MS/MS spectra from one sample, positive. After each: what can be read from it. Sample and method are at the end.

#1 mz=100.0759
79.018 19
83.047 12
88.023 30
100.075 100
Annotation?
The ion is C5H10NO+. Observed at 67 s.

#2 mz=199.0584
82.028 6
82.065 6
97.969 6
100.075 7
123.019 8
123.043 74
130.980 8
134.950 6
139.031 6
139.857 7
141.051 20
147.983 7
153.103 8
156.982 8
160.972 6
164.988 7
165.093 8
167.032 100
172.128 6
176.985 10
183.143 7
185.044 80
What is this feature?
Neutral losses: CH4O to 167.032. Fragment formulas: 167.032 C6H8NaO4+, 123.043 C5H8NaO2+. Ion formula probably C7H12NaO5+. (p = 0.57). Observed at 65 s.

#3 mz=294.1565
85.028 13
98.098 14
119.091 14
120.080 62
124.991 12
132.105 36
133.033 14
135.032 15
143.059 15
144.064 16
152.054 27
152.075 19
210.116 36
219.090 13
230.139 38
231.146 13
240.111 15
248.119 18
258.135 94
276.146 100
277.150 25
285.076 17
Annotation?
Neutral losses: H2O to 276.146, 2 H2O to 258.135, CH2O2 + H2O to 230.139. The ion is C12H24NO7+. This scan alone may not settle the call. Observed at 66 s.

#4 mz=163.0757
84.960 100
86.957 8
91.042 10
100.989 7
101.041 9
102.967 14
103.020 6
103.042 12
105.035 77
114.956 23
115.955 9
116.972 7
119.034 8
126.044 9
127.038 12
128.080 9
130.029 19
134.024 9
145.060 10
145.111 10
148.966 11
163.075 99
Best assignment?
Ion C10H11O2+, likely [M+H]+ of C10H10O2; structure open. Some main peaks are unassigned, so the spectrum may be mixed. Observed at 90 s.

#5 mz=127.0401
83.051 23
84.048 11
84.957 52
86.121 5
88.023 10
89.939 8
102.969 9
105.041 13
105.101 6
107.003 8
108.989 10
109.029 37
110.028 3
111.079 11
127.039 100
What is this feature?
Neutral losses: H2O to 109.029, CO2 to 83.051. Small ions: 109.029 C6H5O2+. Observed at 86 s.

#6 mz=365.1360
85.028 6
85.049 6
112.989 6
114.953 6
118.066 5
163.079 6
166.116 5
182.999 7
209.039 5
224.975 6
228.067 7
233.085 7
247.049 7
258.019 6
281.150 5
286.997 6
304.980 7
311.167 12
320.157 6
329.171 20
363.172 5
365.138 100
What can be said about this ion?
Ion formula probably C20H22NaO5+. This scan alone may not settle the call. Observed at 63 s.

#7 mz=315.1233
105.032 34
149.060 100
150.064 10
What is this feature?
[M+H]+ of C18H18O5, probably Diethylene glycol dibenzoate, O=C(OCCOCCOC(=O)c1ccccc1)c1ccccc1. This scan alone may not settle the call. (p = 0.87). Observed at 69 s.
Possible structures for C18H18O5 [M+H]+ (probability): Diethylene glycol dibenzoate, O=C(OCCOCCOC(=O)c1ccccc1)c1ccccc1: 87%; something else: 13%

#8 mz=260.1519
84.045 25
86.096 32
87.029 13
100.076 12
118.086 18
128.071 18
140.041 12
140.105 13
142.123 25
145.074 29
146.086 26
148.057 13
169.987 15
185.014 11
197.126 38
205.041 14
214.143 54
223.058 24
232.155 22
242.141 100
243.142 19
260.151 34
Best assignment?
Neutral losses: H2O to 242.141. Small ions: 142.123 C8H16NO+, 128.071 C6H10NO2+, 86.096 C5H12N+. Possible markers: 86.096 (leucine or isoleucine immonium). Observed at 80 s.

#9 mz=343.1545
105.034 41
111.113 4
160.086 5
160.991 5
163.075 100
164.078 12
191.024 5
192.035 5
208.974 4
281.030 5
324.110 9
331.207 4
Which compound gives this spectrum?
Fragments: 163.075 C10H11O2+, 105.034 C7H5O+. [M+H]+ of C20H22O5; best candidate, uncertain: Di(propylene glycol) dibenzoate, CC(COCC(C)OC(=O)c1ccccc1)OC(=O)c1ccccc1. Likely class: Benzene and substituted derivatives. (p = 0.52). Observed at 79 s.
Possible structures for C20H22O5 [M+H]+ (probability): Di(propylene glycol) dibenzoate, CC(COCC(C)OC(=O)c1ccccc1)OC(=O)c1ccccc1: 52%; 2-(2-benzoyloxypropoxy)propyl benzoate, CC(COC(=O)c1ccccc1)OCC(C)OC(=O)c1ccccc1: 8%; 3-(3-benzoyloxypropoxy)propyl benzoate, O=C(OCCCOCCCOC(=O)c1ccccc1)c1ccccc1: 6%; 3-(2-benzoyloxypropoxy)propyl benzoate, CC(COCCCOC(=O)c1ccccc1)OC(=O)c1ccccc1: 3%; something else: 31%

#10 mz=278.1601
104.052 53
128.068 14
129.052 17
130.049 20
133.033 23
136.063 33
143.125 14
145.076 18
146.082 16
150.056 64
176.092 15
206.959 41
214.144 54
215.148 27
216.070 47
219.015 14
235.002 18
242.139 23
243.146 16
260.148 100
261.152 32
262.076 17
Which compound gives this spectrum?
Neutral losses: H2O to 260.148, 2 H2O to 242.139, CH2O2 + H2O to 214.144. The ion is C12H24NO6+. This scan alone may not settle the call. Some main peaks are unassigned, so the spectrum may be mixed. Observed at 64 s.

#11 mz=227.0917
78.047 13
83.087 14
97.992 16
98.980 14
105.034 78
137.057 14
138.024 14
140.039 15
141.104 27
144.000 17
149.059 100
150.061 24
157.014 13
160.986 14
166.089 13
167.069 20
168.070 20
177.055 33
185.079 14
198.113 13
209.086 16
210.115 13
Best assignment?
Neutral losses: C2H4O2 to 167.069. Fragment formulas: 177.055 C10H9O3+, 149.059 C9H9O2+, 105.034 C7H5O+, 83.087 C6H11+. Ion formula probably C11H15O5+. Some main peaks are unassigned, so the spectrum may be mixed. Observed at 75 s.

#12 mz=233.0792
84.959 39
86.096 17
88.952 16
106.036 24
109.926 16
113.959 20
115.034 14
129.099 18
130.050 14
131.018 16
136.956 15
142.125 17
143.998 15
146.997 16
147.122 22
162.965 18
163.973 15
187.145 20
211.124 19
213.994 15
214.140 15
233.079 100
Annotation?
Small ions: 130.050 C5H8NO3+, 86.096 C5H12N+. Possible markers: 86.096 (leucine or isoleucine immonium). Observed at 84 s.

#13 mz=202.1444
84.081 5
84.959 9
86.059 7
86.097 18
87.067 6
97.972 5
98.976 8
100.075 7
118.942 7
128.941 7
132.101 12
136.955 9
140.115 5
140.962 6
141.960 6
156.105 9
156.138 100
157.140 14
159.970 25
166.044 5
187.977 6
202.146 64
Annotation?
Neutral losses: CH2O2 to 156.138. Tentative formulas, best first: C10H20NO3+ (25% of fragment height). If right, neutral C10H19NO3, [M+H]+. Under C10H20NO3+: fragments: 156.138 C9H18NO+, 86.097 C5H12N+. Observed at 78 s.

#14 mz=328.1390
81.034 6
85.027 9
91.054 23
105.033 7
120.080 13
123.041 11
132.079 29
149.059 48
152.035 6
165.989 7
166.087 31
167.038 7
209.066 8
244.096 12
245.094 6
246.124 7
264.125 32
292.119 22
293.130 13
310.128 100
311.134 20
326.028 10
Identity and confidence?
Neutral losses: H2O to 310.128. Ion formula probably C15H22NO7+. (p = 0.59). Observed at 72 s.

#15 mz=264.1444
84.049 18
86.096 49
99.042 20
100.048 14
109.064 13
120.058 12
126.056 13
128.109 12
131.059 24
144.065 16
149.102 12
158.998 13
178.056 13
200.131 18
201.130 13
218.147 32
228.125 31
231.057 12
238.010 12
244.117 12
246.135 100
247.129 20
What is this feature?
Main product ions: 144.065 C6H10NO3+, 109.064 C7H9O+, 86.096 C5H12N+. Ion formula probably C11H22NO6+. Some main peaks are unassigned, so the spectrum may be mixed. Observed at 66 s.

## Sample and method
Sample origin: Homo sapiens
Acquired on: maXis
Preparation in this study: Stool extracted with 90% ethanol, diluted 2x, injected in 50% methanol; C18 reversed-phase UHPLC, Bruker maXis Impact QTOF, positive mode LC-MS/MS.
Material: stool
Treatment: antibiotic use: <1 month
Extract: 90% ethanol
Clinical group: rotavirus vaccine responder
Cesarean delivery: No
Study: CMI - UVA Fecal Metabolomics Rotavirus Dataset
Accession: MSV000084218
